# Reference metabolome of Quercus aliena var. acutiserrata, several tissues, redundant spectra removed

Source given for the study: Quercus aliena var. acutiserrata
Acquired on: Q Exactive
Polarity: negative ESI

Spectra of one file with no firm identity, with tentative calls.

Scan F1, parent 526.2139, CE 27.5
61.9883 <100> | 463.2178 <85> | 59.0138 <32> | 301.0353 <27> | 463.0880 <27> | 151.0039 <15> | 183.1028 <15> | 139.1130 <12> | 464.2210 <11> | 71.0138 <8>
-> Formula candidates: C21H36NO14-, score 0.87. Under C21H36NO14-: main product ions: 183.1028 C10H15O3-, 139.1130 C9H15O-, 71.0138 C3H3O2-, 59.0138 C2H3O2-.

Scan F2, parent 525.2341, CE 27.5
61.9883 <100> | 123.0454 <69> "C7H7O2-" | 153.0559 <64> "C8H9O3-" | 525.2336 <39> "C26H37O11- precursor" | 183.1391 <16> "C11H19O2-" | 293.1395 <15> "C16H21O5-" | 59.0138 <9> "C2H3O2-" | 371.1709 <9> "C18H27O8-" | 227.1289 <8> "C12H19O4-" | 303.1967 <6> "C19H27O3-"
-> Ion formula C26H37O11-; adduct and structure open.

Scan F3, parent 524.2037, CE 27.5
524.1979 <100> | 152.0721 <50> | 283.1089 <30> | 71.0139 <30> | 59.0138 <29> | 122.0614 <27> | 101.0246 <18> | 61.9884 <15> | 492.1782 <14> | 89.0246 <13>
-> Mass differences fit CH4O to 492.1782. Small ions: 152.0721 C8H10NO2-, 122.0614 C7H8NO-, 101.0246 C4H5O3-, 89.0246 C3H5O3-, 71.0139 C3H3O2-, 59.0138 C2H3O2-. Commonly read as 89.0246 (lactate), though other structures fit. Formula candidates: C27H30N3O8-, score 0.17.

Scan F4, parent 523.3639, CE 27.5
523.3644 <100> "C30H51O7- precursor" | 405.3009 <25> "C25H41O4-" | 61.9883 <12> | 406.3034 <4> | 361.3119 <3> "C24H41O2-" | 164.0480 <3> "C9H8O3-•" | 505.3554 <3> "C30H49O6- (loss of H2O)" | 59.0137 <2> "C2H3O2-" | 85.0658 <2> "C5H9O-" | 71.0504 <2> "C4H7O-"
-> Best ion formula, uncertain: C30H51O7-.

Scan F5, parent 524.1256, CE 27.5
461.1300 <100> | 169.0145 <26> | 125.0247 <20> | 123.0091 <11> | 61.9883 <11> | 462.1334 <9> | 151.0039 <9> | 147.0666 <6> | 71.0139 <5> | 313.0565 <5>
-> Small ions: 147.0666 C6H11O4-, 125.0247 C6H5O3-, 71.0139 C3H3O2-.

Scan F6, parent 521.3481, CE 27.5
521.3486 <100> "C30H49O7- precursor" | 277.2172 <45> "C18H29O2-" | 261.1858 <37> "C17H25O2-" | 85.0659 <11> "C5H9O-" | 121.0660 <9> "C8H9O-" | 61.9883 <8> | 71.0502 <7> "C4H7O-" | 278.2210 <4> | 85.0296 <4> "C4H5O2-" | 245.1544 <4> "C16H21O2-"
-> Best ion formula, uncertain: C30H49O7-.

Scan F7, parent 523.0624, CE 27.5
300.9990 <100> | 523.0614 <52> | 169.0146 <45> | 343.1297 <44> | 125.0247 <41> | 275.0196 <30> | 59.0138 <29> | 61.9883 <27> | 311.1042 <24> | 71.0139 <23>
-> Small ions: 125.0247 C6H5O3-, 71.0139 C3H3O2-, 59.0138 C2H3O2-.

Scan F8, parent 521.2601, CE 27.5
521.2593 <100> "C24H41O12- precursor" | 61.9883 <49> | 108.0219 <44> "C6H4O2-•" | 152.0117 <40> "C7H4O4-•" | 109.0298 <32> "C6H5O2-" | 71.0139 <31> "C3H3O2-" | 59.0138 <30> "C2H3O2-" | 179.0715 <27> "C10H11O3-" | 389.2181 <27> "C19H33O8-" | 164.0482 <26> "C9H8O3-•"
-> Best ion formula, uncertain: C24H41O12-. This spectrum alone may not be enough to confirm it.

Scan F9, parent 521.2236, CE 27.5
521.2216 <100> "C23H37O13- precursor" | 59.0138 <39> "C2H3O2-" | 71.0138 <23> "C3H3O2-" | 137.0974 <17> "C9H13O-" | 101.0246 <16> "C4H5O3-" | 89.0246 <13> "C3H5O3-" | 359.1505 <13> "C20H23O6-" | 85.0296 <9> "C4H5O2-" | 113.0247 <9> "C5H5O3-" | 181.0872 <9> "C10H13O3-"
-> Best ion formula, uncertain: C23H37O13-.

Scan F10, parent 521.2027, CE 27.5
359.1501 <100> "C20H23O6-" | 431.1462 <91> | 344.1268 <35> "C19H20O6-•" | 355.1300 <34> | 297.1244 <28> | 71.0138 <19> "C3H3O2-" | 109.0296 <17> "C6H5O2-" | 59.0138 <16> "C2H3O2-" | 192.0067 <14> | 89.0245 <14> "C3H5O3-"
-> Likely formula C26H34O11 ([M-H]-, ion C26H33O11-).
Candidates for C26H34O11 [M-H]-, with the chance of each: 0.14 Isolariciresinol 9-O-glucoside, COc1cc(C2c3cc(O)c(OC)cc3CC(COC3OC(CO)C(O)C(O)C3O)C2CO)ccc1O; 0.12 Isolariciresinol 9'-O-glucoside, COc1cc(C2c3cc(O)c(OC)cc3CC(CO)C2COC2OC(CO)C(O)C(O)C2O)ccc1O; 0.74 none of these

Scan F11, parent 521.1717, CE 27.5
179.0562 <100> "C6H11O6-" | 75.0088 <29> "C2H3O3-" | 143.0352 <7> "C6H7O4-" | 161.0456 <5> "C6H9O5-" | 180.0598 <4> | 59.0138 <4> | 87.0088 <4> | 99.0090 <3> | 71.0138 <2> | 81.0345 <2>
-> Best ion formula, uncertain: C18H33O17-.

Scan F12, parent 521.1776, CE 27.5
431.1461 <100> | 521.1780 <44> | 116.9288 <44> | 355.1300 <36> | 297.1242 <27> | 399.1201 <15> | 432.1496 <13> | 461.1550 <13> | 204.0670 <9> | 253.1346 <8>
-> Not annotated.

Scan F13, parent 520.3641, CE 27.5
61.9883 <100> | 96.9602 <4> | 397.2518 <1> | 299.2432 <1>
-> Best ion formula, uncertain: C30H50NO6-.

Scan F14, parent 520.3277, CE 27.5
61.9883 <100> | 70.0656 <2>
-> Best ion formula, uncertain: C29H46NO7-.

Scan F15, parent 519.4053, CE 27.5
59.0138 <100> "C2H3O2-" | 61.9883 <6> | 60.0172 <1>
-> Best ion formula, uncertain: C32H55O5-.

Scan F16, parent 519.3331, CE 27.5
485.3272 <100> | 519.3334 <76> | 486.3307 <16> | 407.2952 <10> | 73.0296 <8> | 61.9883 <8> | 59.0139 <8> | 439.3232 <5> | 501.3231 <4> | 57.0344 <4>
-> Ion formula C30H47O7-; adduct and structure open.

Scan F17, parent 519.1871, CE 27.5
357.1343 <100> "C20H21O6-" | 342.1108 <41> "C19H18O6-•" | 83.0139 <15> "C4H3O2-" | 358.1376 <12> | 121.0296 <8> "C7H5O2-" | 137.0245 <6> "C7H5O3-" | 59.0138 <5> "C2H3O2-" | 343.1141 <5> | 71.0138 <4> "C3H3O2-" | 122.0378 <4>
-> [M-H]- of C26H32O11; a weak lead is Styraxlignolide c, COc1ccc(CC2C(=O)OCC2Cc2ccc(OC3OC(CO)C(O)C(O)C3O)c(OC)c2)cc1O or something close to it. Likely class: Lignan glycosides.

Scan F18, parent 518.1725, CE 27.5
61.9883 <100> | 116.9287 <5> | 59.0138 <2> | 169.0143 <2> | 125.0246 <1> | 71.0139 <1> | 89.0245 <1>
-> Formula candidates: C18H32NO16-, score 0.62; C29H29NO6P-, score 0.34.

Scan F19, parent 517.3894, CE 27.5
59.0138 <100> "C2H3O2-" | 61.9884 <6> | 152.9964 <1> | 78.9593 <1>
-> Best ion formula, uncertain: C32H53O5-.

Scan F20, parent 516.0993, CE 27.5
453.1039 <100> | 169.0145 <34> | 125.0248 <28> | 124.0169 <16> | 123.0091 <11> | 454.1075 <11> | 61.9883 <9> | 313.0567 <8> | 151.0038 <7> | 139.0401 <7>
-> Best ion formula, uncertain: C20H22NO15-.

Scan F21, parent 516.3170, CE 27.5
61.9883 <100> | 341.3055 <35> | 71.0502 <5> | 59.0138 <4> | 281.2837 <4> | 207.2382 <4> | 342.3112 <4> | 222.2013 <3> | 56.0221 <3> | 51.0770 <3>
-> Formula candidates: C26H46NO9-, score 0.81. Under C26H46NO9-: fragment formulas: 341.3055 C21H41O3-, 71.0502 C4H7O-, 59.0138 C2H3O2-.

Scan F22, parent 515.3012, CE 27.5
515.3012 <100> "C30H43O7- precursor" | 61.9883 <5> | 453.3012 <4> "C29H41O4- (loss of CH2O3)" | 60.9931 <3> "CHO3-" | 59.0138 <3> "C2H3O2-" | 405.2801 <1> "C28H37O2-" | 71.0137 <1> "C3H3O2-" | 389.2861 <1> "C28H37O-" | 497.2900 <1> "C30H41O6- (loss of H2O)" | 89.0244 <1> "C3H5O3-"
-> Best ion formula, uncertain: C30H43O7-.

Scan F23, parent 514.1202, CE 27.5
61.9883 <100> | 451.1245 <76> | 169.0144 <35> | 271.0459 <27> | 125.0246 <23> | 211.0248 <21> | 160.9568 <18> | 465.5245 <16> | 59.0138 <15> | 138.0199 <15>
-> Small ions: 125.0246 C6H5O3-, 59.0138 C2H3O2-.

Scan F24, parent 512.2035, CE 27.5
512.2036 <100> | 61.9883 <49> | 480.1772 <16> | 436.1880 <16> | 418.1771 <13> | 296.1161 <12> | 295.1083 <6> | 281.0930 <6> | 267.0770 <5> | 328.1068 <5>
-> Formula candidates: C26H30N3O8-, score 0.77. Under C26H30N3O8-: fragments: 480.1772 C25H26N3O7-, 436.1880 C24H26N3O5-, 418.1771 C24H24N3O4-, 295.1083 C17H15N2O3-, 281.0930 C16H13N2O3-, 267.0770 C15H11N2O3-.

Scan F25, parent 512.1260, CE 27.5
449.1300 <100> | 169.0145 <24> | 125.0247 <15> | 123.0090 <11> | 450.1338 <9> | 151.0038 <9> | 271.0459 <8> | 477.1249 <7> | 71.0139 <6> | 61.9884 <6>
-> Formula candidates: C18H26NO16-, score 0.56. Under C18H26NO16-: assigned ions: 271.0459 C11H11O8-, 169.0145 C7H5O5-, 125.0247 C6H5O3-, 71.0139 C3H3O2-.

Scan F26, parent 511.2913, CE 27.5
183.1392 <100> "C11H19O2-" | 511.2908 <39> "C27H43O9- precursor" | 165.1286 <20> "C11H17O-" | 227.1290 <15> "C12H19O4-" | 301.1657 <10> "C15H25O6-" | 184.1426 <5> | 209.1185 <4> | 111.0818 <2> | 493.2803 <2> | 61.9883 <2>
-> Best ion formula, uncertain: C27H43O9-.

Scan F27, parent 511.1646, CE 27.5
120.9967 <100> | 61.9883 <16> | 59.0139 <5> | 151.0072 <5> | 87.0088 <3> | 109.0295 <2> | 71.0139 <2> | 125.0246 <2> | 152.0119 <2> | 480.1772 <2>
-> Small ions: 59.0139 C2H3O2-. Formula candidates: C25H27N4O6S-, score 0.18.

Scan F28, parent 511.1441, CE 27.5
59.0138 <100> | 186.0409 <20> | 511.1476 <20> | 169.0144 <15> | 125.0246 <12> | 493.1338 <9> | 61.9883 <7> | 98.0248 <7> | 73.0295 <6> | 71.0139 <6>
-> Small ions: 125.0246 C6H5O3-, 98.0248 C4H4NO2-, 73.0295 C3H5O2-, 71.0139 C3H3O2-, 59.0138 C2H3O2-. Formula candidates: C17H28N4O12P-, score 0.20.

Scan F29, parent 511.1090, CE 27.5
511.1079 <100> "C22H23O14- precursor" | 169.0145 <81> "C7H5O5-" | 313.0565 <56> "C13H13O9-" | 125.0247 <50> "C6H5O3-" | 435.0933 <41> "C20H19O11- (loss of C2H4O3)" | 121.0298 <38> "C7H5O2-" | 449.1302 <29> | 123.0090 <13> | 135.0455 <11> "C8H7O2-" | 151.0039 <11>
-> Likely formula C22H24O14 ([M-H]-, ion C22H23O14-).

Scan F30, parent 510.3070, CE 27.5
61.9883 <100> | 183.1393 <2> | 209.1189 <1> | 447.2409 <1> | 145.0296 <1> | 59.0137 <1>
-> Best ion formula, uncertain: C27H44NO8-.

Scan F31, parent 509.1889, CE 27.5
322.1408 <100> "C15H20N3O5-" | 145.0774 <56> "C9H9N2-" | 188.0831 <42> "C10H10N3O-" | 57.0345 <35> "C3H5O-" | 214.0987 <33> "C12H12N3O-" | 304.1305 <30> "C15H18N3O4-" | 199.1341 <23> "C11H19O3-" | 59.0138 <22> "C2H3O2-" | 99.0453 <22> "C5H7O2-" | 256.1090 <19> "C14H14N3O2-"
-> Likely formula C22H30N4O10 ([M-H]-, ion C22H29N4O10-).

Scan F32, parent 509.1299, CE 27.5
509.1281 <100> "C23H25O13- precursor" | 169.0145 <66> "C7H5O5-" | 125.0247 <39> "C6H5O3-" | 479.1196 <27> "C22H23O12- (loss of CH2O)" | 313.0566 <25> "C13H13O9-" | 491.1162 <25> | 150.0325 <17> "C8H6O3-•" | 123.0092 <15> | 165.0559 <12> "C9H9O3-" | 151.0039 <11>
-> [M-H]- of C23H26O13; a weak lead is COc1cc(C2OC3C(OC2CO)OC(COC(=O)c2cc(O)c(O)c(O)c2)C(O)C3O)ccc1O or something close to it.
Candidates for C23H26O13 [M-H]-, with the chance of each: 0.32 COc1cc(C2OC3C(OC2CO)OC(COC(=O)c2cc(O)c(O)c(O)c2)C(O)C3O)ccc1O; 0.06 COc1cc(C2OC3C(OC2COC(=O)c2cc(O)c(O)c(O)c2)OC(CO)C(O)C3O)ccc1O; 0.62 none of these

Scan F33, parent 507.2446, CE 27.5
59.0138 <100> "C2H3O2-" | 507.2452 <90> "C23H39O12- precursor" | 227.1290 <30> "C12H19O4-" | 71.0139 <10> "C3H3O2-" | 489.2323 <9> | 101.0245 <9> "C4H5O3-" | 225.1496 <7> "C13H21O3-" | 237.0979 <6> "C9H17O7-" | 209.1189 <6> "C12H17O3-" | 85.0298 <5> "C4H5O2-"
-> Likely formula C23H40O12 ([M-H]-, ion C23H39O12-).

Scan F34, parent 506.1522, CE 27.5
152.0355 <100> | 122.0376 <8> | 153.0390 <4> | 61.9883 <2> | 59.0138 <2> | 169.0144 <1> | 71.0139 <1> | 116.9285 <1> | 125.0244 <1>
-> Unknown.
